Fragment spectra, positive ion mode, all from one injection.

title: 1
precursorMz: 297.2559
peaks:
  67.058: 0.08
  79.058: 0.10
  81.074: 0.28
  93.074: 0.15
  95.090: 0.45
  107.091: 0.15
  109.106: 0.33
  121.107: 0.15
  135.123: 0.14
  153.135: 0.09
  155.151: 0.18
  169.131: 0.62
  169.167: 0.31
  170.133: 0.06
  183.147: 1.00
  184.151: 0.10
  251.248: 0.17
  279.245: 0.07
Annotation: Precursor loses CH2O2 to 251.248. No formula scored well. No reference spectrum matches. Retention time: 7.0 min.

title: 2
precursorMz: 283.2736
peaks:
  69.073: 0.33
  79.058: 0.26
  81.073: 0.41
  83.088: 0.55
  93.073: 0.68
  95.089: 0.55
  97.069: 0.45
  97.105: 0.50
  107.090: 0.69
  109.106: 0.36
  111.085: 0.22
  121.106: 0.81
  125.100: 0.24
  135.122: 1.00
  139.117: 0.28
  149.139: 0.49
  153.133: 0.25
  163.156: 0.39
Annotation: No formula scored well. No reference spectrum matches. Retention time: 7.2 min.

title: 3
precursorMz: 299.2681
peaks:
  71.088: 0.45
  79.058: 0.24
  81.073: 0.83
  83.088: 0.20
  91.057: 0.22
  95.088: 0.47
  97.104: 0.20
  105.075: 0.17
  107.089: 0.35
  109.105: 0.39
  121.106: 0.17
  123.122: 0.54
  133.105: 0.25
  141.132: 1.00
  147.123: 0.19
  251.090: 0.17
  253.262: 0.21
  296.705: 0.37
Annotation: Precursor loses CH2O2 to 253.262. No formula scored well. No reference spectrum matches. Retention time: 7.3 min.

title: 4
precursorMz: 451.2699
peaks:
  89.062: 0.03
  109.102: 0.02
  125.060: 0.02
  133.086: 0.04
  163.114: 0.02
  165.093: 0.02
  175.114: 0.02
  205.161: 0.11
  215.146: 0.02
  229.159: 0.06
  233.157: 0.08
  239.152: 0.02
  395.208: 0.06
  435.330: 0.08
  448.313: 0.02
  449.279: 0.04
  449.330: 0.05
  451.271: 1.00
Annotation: Precursor loses C4H8 to 395.208. By mass alone: 109.102 C8H13+, 89.062 C4H9O2+. Possible markers: 89.062 (polyethylene glycol unit). No formula scored well. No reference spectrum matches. Retention time: 7.8 min.

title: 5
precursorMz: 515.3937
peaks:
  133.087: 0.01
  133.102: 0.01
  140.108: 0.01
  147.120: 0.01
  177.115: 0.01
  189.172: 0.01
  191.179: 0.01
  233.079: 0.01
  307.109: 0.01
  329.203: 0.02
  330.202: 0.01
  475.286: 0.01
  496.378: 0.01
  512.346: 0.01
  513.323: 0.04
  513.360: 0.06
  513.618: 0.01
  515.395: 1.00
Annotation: No formula scored well. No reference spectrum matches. Retention time: 7.9 min.

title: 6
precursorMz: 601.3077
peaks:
  177.029: 0.03  # C4H11NaO4P+
  179.068: 0.13  # C8H12NaO3+
  259.034: 0.16
  315.096: 0.39
  316.100: 0.05
  443.178: 0.05  # C19H33NaO8P+
  471.173: 0.10  # C20H33NaO9P+
  472.178: 0.02
  499.241: 0.12
  500.245: 0.03
  501.255: 0.05  # C23H43NaO8P+
  527.235: 0.16  # C24H41NaO9P+
  528.239: 0.05
  545.245: 0.17  # C24H43NaO10P+
  546.249: 0.05
  599.134: 0.02
  599.334: 0.03
  601.308: 1.00  # C28H51NaO10P+ (precursor)
Annotation: Likely formula C28H51O10P ([M+Na]+, ion C28H51NaO10P+). A better scan would help confirm this. Retention time: 8.2 min.

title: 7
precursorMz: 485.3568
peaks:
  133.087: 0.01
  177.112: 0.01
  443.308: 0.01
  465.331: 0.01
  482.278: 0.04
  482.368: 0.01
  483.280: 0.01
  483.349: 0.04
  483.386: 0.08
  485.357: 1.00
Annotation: Best ion formula, uncertain: C29H50NaO4+. Another ion of the same compound would help confirm this. Retention time: 8.2 min.

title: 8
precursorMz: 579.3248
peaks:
  89.060: 0.07  # C4H9O2+
  133.085: 0.08  # C6H13O3+
  144.078: 0.09
  152.996: 0.06  # C3H6O5P+
  162.980: 0.09  # C4H4O5P+
  166.091: 0.08
  180.990: 0.54  # C4H6O6P+
  199.001: 0.09
  216.988: 0.06  # C7H6O6P+
  219.004: 0.08  # C7H8O6P+
  235.000: 0.39  # C7H8O7P+
  237.053: 0.09
  244.985: 0.22  # C8H6O7P+
  262.995: 1.00  # C8H8O8P+
  263.999: 0.11
  319.058: 0.16
  449.192: 0.09  # C20H34O9P+
  577.399: 0.09
Annotation: Best ion formula, uncertain: C28H52O10P+. Retention time: 8.2 min.

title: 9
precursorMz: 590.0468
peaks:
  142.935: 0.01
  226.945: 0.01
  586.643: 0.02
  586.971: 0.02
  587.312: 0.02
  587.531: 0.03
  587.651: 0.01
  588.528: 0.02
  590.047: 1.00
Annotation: Reads as inorganic or metal-containing ion. Retention time: 10.2 min.

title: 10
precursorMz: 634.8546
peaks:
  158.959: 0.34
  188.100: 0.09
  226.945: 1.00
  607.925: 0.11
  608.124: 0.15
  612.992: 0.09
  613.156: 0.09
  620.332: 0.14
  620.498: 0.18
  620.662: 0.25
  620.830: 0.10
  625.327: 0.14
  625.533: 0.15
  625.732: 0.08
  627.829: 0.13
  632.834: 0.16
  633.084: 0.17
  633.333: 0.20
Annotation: Reads as inorganic or metal-containing ion. A better scan would help confirm this. Retention time: 10.3 min.

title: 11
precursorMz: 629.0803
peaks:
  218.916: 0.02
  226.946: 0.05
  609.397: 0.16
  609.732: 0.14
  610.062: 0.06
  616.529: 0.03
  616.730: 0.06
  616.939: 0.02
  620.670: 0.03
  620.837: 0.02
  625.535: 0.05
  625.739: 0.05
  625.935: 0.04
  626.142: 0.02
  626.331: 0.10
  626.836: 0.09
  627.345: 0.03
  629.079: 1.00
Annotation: Reads as inorganic or metal-containing ion. Retention time: 10.6 min.

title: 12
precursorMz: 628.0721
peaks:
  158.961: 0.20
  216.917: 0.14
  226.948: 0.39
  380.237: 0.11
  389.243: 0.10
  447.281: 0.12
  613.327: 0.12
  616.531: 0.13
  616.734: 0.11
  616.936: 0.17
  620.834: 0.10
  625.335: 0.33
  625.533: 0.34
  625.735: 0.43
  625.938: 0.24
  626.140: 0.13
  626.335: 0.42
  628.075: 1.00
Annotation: Reads as inorganic or metal-containing ion. Retention time: 10.7 min.

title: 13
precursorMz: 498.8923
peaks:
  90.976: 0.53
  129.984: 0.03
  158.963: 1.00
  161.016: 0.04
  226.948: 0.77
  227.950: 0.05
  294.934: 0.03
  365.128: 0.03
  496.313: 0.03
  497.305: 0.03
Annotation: Reads as inorganic or metal-containing ion. Retention time: 10.9 min.

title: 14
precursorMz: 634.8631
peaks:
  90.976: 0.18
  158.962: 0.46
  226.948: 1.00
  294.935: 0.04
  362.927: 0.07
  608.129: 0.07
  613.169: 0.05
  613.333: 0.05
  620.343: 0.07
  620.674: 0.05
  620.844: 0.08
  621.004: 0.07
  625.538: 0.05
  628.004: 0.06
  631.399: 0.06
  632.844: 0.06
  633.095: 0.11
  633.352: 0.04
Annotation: Reads as inorganic or metal-containing ion. Retention time: 10.9 min.

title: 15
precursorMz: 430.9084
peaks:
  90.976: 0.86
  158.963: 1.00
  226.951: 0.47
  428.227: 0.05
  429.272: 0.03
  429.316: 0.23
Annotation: Reads as inorganic or metal-containing ion. Retention time: 11.1 min.

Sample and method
Species: Homo sapiens
Acquired on: impact
Run details: material: feces; clinical group: type 1 diabetes; method: C18 reverse phase, positive ESI, Bruker Maxis Impact; extract: methanol-water (1:1)
Study: SEED Grants - - Fecal
Repository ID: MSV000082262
